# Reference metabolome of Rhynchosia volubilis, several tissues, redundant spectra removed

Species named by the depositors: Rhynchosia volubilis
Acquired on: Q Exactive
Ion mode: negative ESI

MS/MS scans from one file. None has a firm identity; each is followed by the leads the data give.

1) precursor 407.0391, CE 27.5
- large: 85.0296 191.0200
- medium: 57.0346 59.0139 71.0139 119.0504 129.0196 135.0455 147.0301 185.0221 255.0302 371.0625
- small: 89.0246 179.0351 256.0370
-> [M+Cl]- of C15H16O11; a weak lead is 2-O-caffeoylglucaric acid, O=C(C=Cc1ccc(O)c(O)c1)OC(C(=O)O)C(O)C(O)C(O)C(=O)O or something close to it. Class: Organooxygen compounds. (p = 0.52).
Possible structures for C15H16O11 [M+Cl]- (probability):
  0.35 2-O-caffeoylglucaric acid, O=C(C=Cc1ccc(O)c(O)c1)OC(C(=O)O)C(O)C(O)C(O)C(=O)O
  0.08 O=C(C=Cc1ccc(O)c(O)c1)OC(=O)C(O)C(O)C(O)C(O)C(=O)O
  0.57 other
Peak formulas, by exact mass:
  371.0625 = C15H15O11- loss of HCl
  191.0200 = C6H7O7-
  185.0221 = C5H10ClO5-
  179.0351 = C9H7O4-
  147.0301 = C5H7O5-
  135.0455 = C8H7O2-
  129.0196 = C5H5O4-
  119.0504 = C8H7O-
  89.0246 = C3H5O3-
  85.0296 = C4H5O2-
  71.0139 = C3H3O2-
  59.0139 = C2H3O2-
  57.0346 = C3H5O-

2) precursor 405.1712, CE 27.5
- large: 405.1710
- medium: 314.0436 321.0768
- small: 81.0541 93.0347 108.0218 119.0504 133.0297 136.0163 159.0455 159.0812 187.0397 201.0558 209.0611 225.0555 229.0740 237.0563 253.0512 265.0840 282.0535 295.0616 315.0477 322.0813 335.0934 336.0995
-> Ion C25H25O5-, likely [M-H]- of C25H26O5; structure open. (p = 0.99).
Possible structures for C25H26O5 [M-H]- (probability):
  0.09 CC(C)=CCCC(C)=CCc1c(O)cc2oc(-c3ccccc3)c(O)c(=O)c2c1O
  0.05 CC(C)=CCCC(C)=CCc1c(O)ccc2c(=O)c(O)c(-c3ccc(O)cc3)oc12 (in silico)
  0.03 CC(C)=CCCC(C)=CCc1oc2cc(O)cc(O)c2c(=O)c1-c1ccc(O)cc1
  0.83 other
Peak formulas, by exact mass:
  405.1710 = C25H25O5- precursor
  335.0934 = C20H15O5- loss of C5H10
  321.0768 = C19H13O5- loss of C6H12
  295.0616 = C17H11O5-
  282.0535 = C16H10O5-•
  253.0512 = C15H9O4-
  237.0563 = C15H9O3-
  225.0555 = C14H9O3-
  209.0611 = C14H9O2-
  201.0558 = C12H9O3-
  187.0397 = C11H7O3-
  159.0812 = C11H11O-
  159.0455 = C10H7O2-
  136.0163 = C7H4O3-•
  133.0297 = C8H5O2-
  119.0504 = C8H7O-
  108.0218 = C6H4O2-•
  93.0347 = C6H5O-

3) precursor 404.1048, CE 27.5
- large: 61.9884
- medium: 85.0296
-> Best ion formula, uncertain: C12H22NO14-. (p = 0.52).
Peak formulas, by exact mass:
  85.0296 = C4H5O2-

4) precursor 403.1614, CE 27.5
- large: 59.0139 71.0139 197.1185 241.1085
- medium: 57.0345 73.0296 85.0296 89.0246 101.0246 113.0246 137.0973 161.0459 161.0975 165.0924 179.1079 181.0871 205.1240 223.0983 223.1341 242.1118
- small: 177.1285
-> [M-H]- of C18H28O10; a weak lead is CC(=CC=CCC(C)C(O)CC(=O)O)C(=O)OC1OC(CO)C(O)C(O)C1O or something close to it. (p = 0.50).
Peak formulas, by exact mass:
  241.1085 = C12H17O5-
  223.1341 = C13H19O3-
  223.0983 = C12H15O4-
  205.1240 = C13H17O2-
  197.1185 = C11H17O3-
  181.0871 = C10H13O3-
  179.1079 = C11H15O2-
  177.1285 = C12H17O-
  165.0924 = C10H13O2-
  161.0975 = C11H13O-
  161.0459 = C6H9O5-
  137.0973 = C9H13O-
  113.0246 = C5H5O3-
  101.0246 = C4H5O3-
  89.0246 = C3H5O3-
  85.0296 = C4H5O2-
  73.0296 = C3H5O2-
  71.0139 = C3H3O2-
  59.0139 = C2H3O2-
  57.0345 = C3H5O-

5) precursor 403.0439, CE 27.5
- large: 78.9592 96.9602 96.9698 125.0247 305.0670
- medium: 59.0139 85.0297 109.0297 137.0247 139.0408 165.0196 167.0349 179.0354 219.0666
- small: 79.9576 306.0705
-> Composition C15H16O11P-; not identified further. (p = 0.91).
Peak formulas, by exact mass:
  305.0670 = C15H13O7- loss of H3PO4
  219.0666 = C12H11O4-
  179.0354 = C9H7O4-
  167.0349 = C8H7O4-
  165.0196 = C8H5O4-
  139.0408 = C7H7O3-
  137.0247 = C7H5O3-
  125.0247 = C6H5O3-
  109.0297 = C6H5O2-
  96.9698 = H2O4P-
  85.0297 = C4H5O2-
  78.9592 = O3P-
  59.0139 = C2H3O2-

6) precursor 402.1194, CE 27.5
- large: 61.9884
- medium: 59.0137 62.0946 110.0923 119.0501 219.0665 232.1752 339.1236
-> Tentative formulas, best first: C20H20NO8-, score 0.88. Under C20H20NO8-: fragment formulas: 219.0665 C12H11O4-, 119.0501 C8H7O-, 59.0137 C2H3O2-. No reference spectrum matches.

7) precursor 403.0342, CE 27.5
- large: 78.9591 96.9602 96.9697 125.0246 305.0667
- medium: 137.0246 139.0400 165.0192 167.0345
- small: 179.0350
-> Fragments with one fitting formula: 165.0192 C8H5O4-, 139.0400 C7H7O3-, 125.0246 C6H5O3-. Formula: undetermined. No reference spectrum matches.

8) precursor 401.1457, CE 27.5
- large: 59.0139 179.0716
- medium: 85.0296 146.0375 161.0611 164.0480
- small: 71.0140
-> [M+CH3COO]- of C16H22O8; a weak lead is coniferin, COc1cc(C=CCO)ccc1OC1OC(CO)C(O)C(O)C1O or something close to it. Class: Organooxygen compounds. (p = 0.65).
Possible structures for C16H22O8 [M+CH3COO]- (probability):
  0.65 coniferin, COc1cc(C=CCO)ccc1OC1OC(CO)C(O)C(O)C1O
  0.03 COc1ccc(C=CCO)cc1OC1OC(CO)C(O)C(O)C1O
  0.32 other
Peak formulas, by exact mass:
  179.0716 = C10H11O3-
  164.0480 = C9H8O3-•
  161.0611 = C10H9O2-
  146.0375 = C9H6O2-•
  85.0296 = C4H5O2-
  71.0140 = C3H3O2-
  59.0139 = C2H3O2-
